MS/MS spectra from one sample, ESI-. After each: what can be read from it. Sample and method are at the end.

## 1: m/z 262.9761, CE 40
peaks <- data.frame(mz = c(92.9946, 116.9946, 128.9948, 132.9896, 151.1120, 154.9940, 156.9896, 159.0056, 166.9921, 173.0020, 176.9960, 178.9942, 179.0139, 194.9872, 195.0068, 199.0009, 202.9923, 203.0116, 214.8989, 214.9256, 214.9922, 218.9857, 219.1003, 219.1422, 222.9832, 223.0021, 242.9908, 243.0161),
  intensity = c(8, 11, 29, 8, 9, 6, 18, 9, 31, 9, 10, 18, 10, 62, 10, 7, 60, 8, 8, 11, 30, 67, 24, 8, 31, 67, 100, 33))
Mass differences fit CO2 to 218.9857. The spectrum may be mixed. tR 354 s.

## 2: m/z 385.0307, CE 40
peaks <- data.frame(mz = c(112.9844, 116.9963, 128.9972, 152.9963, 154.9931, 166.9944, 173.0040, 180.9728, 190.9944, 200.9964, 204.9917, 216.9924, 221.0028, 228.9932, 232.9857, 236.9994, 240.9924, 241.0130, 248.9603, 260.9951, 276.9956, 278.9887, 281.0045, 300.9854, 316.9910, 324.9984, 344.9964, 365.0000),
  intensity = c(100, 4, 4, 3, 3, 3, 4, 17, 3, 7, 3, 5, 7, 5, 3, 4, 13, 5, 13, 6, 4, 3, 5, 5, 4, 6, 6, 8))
Ranked ion formulas (unconfirmed): C11H18N2O7PS2- (92% of fragment height). The spectrum may be mixed. tR 358 s.

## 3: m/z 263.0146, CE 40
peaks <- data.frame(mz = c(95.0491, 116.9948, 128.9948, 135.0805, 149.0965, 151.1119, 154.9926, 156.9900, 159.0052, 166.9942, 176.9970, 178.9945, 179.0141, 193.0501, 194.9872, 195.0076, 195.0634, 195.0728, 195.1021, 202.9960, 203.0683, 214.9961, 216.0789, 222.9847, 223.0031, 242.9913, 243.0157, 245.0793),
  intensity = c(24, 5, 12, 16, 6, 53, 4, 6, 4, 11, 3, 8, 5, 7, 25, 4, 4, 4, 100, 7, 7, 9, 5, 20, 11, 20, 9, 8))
No annotation. The spectrum may be mixed. tR 345 s.

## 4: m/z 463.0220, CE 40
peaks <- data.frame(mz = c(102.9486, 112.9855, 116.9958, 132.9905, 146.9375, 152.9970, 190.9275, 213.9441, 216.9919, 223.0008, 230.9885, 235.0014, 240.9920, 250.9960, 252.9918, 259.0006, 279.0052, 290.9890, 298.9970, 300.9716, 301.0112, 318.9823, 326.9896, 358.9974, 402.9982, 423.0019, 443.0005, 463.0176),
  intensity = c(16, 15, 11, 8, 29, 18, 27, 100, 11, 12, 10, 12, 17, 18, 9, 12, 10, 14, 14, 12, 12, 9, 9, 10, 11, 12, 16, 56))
No confident match or formula. The spectrum may be mixed. tR 366 s.

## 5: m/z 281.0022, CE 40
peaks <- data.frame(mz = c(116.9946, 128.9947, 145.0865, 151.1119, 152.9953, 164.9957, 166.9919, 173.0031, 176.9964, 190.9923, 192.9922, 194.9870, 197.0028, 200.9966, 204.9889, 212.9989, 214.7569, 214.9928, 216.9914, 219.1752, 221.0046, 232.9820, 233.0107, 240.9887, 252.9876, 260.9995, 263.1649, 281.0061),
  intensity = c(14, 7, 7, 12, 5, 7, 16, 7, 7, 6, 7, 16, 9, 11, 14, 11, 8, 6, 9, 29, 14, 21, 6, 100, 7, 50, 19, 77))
Not annotated. The spectrum may be mixed. tR 360 s.

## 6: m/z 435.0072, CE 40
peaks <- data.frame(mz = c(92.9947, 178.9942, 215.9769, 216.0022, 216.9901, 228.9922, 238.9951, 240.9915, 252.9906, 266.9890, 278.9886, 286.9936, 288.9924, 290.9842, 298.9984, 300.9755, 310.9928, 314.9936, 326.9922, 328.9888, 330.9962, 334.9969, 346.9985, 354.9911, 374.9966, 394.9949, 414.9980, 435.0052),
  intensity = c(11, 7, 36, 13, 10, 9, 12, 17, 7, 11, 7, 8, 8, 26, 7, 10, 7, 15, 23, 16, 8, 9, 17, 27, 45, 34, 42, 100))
Ion formula probably C14H10F7N2O2S2-. The spectrum may be mixed. tR 396 s.
Peaks:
- 92.9947 C3F3-
- 216.9901 C7H6FN2OS2-
- 240.9915 C6H4F7S-
- 252.9906 C7H4F7S-
- 278.9886 C11H4F5OS-
- 288.9924 C12H5F4O2S-
- 374.9966 C13H8F7NS2-•
- 414.9980 C14H9F6N2O2S2- (loss of HF)
- 435.0052 C14H10F7N2O2S2- precursor

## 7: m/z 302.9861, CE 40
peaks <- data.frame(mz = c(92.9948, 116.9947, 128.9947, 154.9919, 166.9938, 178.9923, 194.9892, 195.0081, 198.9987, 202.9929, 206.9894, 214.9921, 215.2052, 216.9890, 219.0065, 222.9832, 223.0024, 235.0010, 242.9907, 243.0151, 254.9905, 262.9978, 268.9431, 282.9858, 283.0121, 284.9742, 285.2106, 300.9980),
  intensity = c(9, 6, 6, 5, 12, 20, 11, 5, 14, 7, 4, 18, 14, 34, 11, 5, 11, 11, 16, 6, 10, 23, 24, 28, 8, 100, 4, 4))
Likely metal adduct ion. The spectrum may be mixed. tR 358 s.

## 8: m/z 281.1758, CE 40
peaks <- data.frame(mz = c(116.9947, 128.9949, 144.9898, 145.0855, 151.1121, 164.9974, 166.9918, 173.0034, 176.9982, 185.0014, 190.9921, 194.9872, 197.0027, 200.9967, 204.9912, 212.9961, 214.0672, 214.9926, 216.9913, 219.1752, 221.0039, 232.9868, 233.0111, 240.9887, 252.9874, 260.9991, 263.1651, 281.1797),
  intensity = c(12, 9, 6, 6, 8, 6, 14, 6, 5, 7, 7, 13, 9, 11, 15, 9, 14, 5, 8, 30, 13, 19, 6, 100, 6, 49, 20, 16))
C16H25O4-; most likely C16H26O4 as [M-H]-. No structure assigned. Some main peaks are unassigned, so the spectrum may be mixed. The spectrum may be mixed. tR 361 s.

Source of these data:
Species: Triticum aestivum
MS platform: Thermo Q Exactive HF-X Orbitrap
Study design: Two high-quality wheat cultivars with different processing quality were compared by untargeted metabolomics of mature grains. The design compares cultivar ZM7698 with ZM22 (the control), with six replicates each, in positive and negative ionisation modes.
Material: grain
Strain: Zhengmai 7698
Extract: 80% methanol
Method: negative polarity, C18
This injection: sample source: wheat grains
Title: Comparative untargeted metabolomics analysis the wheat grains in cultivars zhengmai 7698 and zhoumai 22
